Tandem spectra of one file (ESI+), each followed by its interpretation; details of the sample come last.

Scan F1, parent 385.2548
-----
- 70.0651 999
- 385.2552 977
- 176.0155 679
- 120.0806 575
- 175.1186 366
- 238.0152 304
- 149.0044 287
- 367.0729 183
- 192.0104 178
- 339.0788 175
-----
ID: [M+H]+ of C17H32N6O4; probably Ile-Pro-Arg, CCC(C)C(N)C(=O)N1CCCC1C(=O)NC(CCCN=C(N)N)C(=O)O or a near isomer. It comes off at 1.3 min.

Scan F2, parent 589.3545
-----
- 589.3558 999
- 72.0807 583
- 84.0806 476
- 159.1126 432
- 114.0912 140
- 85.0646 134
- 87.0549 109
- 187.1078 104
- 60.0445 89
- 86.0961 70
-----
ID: Tentative composition C26H49N6O9+. This ion alone may not settle the call. Estimated probability 0.81. It comes off at 1.4 min.
Fragment ions: 60.0445: C2H6NO+; 72.0807: C4H10N+; 84.0806: C5H10N+; 85.0646: C5H9O+; 86.0961: C5H12N+; 87.0549: C3H7N2O+; 114.0912: C6H12NO+; 159.1126: C7H15N2O2+; 187.1078: C8H15N2O3+; 589.3558: precursor

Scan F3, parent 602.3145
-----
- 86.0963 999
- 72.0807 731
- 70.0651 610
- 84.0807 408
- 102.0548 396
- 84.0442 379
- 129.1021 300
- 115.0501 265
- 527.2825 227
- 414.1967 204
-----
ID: Ion C25H44N7O10+, likely [M+H]+ of C25H43N7O10; structure open. Estimated probability 0.86. It comes off at 3.5 min.
Fragment ions: 70.0651: C4H8N+; 72.0807: C4H10N+; 84.0442: C4H6NO+; 84.0807: C5H10N+; 86.0963: C5H12N+; 102.0548: C4H8NO2+; 115.0501: C4H7N2O2+; 129.1021: C6H13N2O+; 414.1967: C17H28N5O7+; 527.2825: C23H39N6O8+

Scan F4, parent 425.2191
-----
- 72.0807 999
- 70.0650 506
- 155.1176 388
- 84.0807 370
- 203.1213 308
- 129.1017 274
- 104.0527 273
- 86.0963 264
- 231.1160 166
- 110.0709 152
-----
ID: Fragments with one fitting formula: 155.1176 C8H15N2O+, 129.1017 C6H13N2O+, 110.0709 C5H8N3+, 86.0963 C5H12N+, 84.0807 C5H10N+, 72.0807 C4H10N+, 70.0650 C4H8N+. Possible markers: 110.0709 (histidine immonium), 86.0963 (leucine or isoleucine immonium), 84.0807 (lysine or pipecolate immonium). It comes off at 3.5 min.

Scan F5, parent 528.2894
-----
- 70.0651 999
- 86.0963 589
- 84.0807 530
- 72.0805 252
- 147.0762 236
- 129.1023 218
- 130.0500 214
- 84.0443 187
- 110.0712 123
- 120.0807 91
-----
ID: Fragments with one fitting formula: 147.0762 C5H11N2O3+, 130.0500 C5H8NO3+, 129.1023 C6H13N2O+, 120.0807 C8H10N+, 110.0712 C5H8N3+, 86.0963 C5H12N+, 84.0807 C5H10N+, 84.0443 C4H6NO+, 72.0805 C4H10N+, 70.0651 C4H8N+. Possible markers: 86.0963 (leucine or isoleucine immonium), 84.0807 (lysine or pipecolate immonium), 84.0443 (glutamate or glutamine fragment). It comes off at 3.8 min.

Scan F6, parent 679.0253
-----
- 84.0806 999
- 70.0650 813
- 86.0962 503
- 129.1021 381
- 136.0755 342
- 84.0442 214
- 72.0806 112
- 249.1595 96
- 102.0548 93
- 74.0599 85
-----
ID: Fragments with one fitting formula: 136.0755 C8H10NO+, 129.1021 C6H13N2O+, 102.0548 C4H8NO2+, 86.0962 C5H12N+, 84.0806 C5H10N+, 84.0442 C4H6NO+, 74.0599 C3H8NO+, 72.0806 C4H10N+, 70.0650 C4H8N+. Possible markers: 136.0755 (tyrosine immonium), 86.0962 (leucine or isoleucine immonium), 84.0806 (lysine or pipecolate immonium). It comes off at 3.8 min.

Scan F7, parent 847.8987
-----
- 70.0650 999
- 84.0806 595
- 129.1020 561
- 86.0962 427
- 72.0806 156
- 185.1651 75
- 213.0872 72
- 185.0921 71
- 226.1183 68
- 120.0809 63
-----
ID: Fragments with one fitting formula: 129.1020 C6H13N2O+, 120.0809 C8H10N+, 86.0962 C5H12N+, 84.0806 C5H10N+, 72.0806 C4H10N+, 70.0650 C4H8N+. Possible markers: 86.0962 (leucine or isoleucine immonium), 84.0806 (lysine or pipecolate immonium), 70.0650 (proline immonium). It comes off at 3.9 min.

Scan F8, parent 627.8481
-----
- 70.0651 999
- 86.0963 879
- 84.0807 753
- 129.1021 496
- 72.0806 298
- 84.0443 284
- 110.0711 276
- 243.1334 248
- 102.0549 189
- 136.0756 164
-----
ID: Fragments with one fitting formula: 136.0756 C8H10NO+, 129.1021 C6H13N2O+, 110.0711 C5H8N3+, 102.0549 C4H8NO2+, 86.0963 C5H12N+, 84.0807 C5H10N+, 84.0443 C4H6NO+, 72.0806 C4H10N+, 70.0651 C4H8N+. Possible markers: 136.0756 (tyrosine immonium), 110.0711 (histidine immonium), 86.0963 (leucine or isoleucine immonium). It comes off at 4.0 min.

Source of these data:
Organism: Mus musculus
MS platform: Q Exactive
Preparation in this study: Tissue and feces homogenized in PBS, extracted with cold 70% methanol, diluted 1:1 with internal standard; C18 UPLC (12 min gradient), Q Exactive positive mode data-dependent MS/MS.
Study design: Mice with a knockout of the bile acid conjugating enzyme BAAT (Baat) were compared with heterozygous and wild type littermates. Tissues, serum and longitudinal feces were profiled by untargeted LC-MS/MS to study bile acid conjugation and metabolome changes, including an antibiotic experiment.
Extract: 70% methanol
Material: ileum
Dataset: BAAT knockout mouse metabolome
Tags: Mouse, bile acid, BAAT
Repository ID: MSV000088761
